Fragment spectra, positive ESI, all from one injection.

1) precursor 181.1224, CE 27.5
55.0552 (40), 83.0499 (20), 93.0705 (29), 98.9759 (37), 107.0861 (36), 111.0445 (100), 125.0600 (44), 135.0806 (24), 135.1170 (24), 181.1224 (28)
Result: Likely formula C11H16O2 ([M+H]+, ion C11H17O2+). Estimated probability 0.83.
Assigned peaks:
55.0552 = C4H7+ (C7H10O2 lost)
83.0499 = C5H7O+ (C6H10O lost)
93.0705 = C7H9+ (C4H8O2 lost)
107.0861 = C8H11+ (C3H6O2 lost)
111.0445 = C6H7O2+ (C5H10 lost)
125.0600 = C7H9O2+ (C4H8 lost)
135.0806 = C9H11O+ (C2H6O lost)
135.1170 = C10H15+ (CH2O2 lost)
181.1224 = C11H17O2+ (precursor)

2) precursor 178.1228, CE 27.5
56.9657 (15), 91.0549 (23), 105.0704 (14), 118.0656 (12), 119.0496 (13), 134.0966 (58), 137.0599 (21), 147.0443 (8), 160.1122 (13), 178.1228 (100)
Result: Likely formula C11H15NO ([M+H]+, ion C11H16NO+). Estimated probability 0.85.
Structure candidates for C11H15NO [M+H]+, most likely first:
0.26 Phenmetrazine, CC1NCCOC1c1ccccc1
0.74 other
Assigned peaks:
91.0549 = C7H7+ (C4H9NO lost)
105.0704 = C8H9+ (C3H7NO lost)
118.0656 = C8H8N+ (C3H8O lost)
119.0496 = C8H7O+ (C3H9N lost)
134.0966 = C9H12N+ (C2H4O lost)
160.1122 = C11H14N+ (H2O lost)
178.1228 = C11H16NO+ (precursor)

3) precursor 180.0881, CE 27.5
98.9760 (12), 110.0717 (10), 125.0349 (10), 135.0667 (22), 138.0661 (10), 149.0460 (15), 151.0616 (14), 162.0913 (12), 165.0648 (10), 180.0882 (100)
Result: Best ion formula, uncertain: C7H10N5O+. Estimated probability 0.70.
Assigned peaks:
110.0717 = C5H8N3+ (C2H2N2O lost)
135.0667 = C6H7N4+ (CH3NO lost)
138.0661 = C6H8N3O+ (CH2N2 lost)
149.0460 = C6H5N4O+ (CH5N lost)
151.0616 = C6H7N4O+ (CH3N lost)
165.0648 = C6H7N5O+•
180.0882 = C7H10N5O+ (precursor)

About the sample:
Study organism: Euonymus alatus
MS platform: Q Exactive
Dataset: Reference metabolome of Euonymus alatus, several tissues, redundant spectra removed
